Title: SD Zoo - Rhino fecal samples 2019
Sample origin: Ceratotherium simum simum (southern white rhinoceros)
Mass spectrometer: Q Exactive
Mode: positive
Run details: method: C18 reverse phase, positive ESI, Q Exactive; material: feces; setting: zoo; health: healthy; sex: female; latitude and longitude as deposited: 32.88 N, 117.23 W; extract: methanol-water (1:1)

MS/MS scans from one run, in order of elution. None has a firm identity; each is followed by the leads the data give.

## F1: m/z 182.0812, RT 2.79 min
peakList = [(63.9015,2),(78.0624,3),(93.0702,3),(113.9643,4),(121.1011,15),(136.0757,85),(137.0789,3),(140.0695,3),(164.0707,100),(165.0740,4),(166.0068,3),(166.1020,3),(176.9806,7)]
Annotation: Ion C9H12NO3+, likely [M+H]+ of C9H11NO3; structure open. (p = 0.85).
Ranked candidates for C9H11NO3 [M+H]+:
  Tyrosine, NC(Cc1ccc(O)cc1)C(=O)O: 0.13
  none of these: 0.87
Peak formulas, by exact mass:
  164.0707 C9H10NO2+ (H2O lost)
  136.0757 C8H10NO+ (CH2O2 lost)

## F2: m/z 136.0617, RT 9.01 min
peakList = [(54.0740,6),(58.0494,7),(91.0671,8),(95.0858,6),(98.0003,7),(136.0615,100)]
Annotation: Ion formula probably C5H6N5+.

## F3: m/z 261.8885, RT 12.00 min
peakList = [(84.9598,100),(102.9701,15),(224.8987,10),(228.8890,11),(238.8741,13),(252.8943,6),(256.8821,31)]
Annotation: Likely inorganic or metal-containing ion. (p = 0.80)
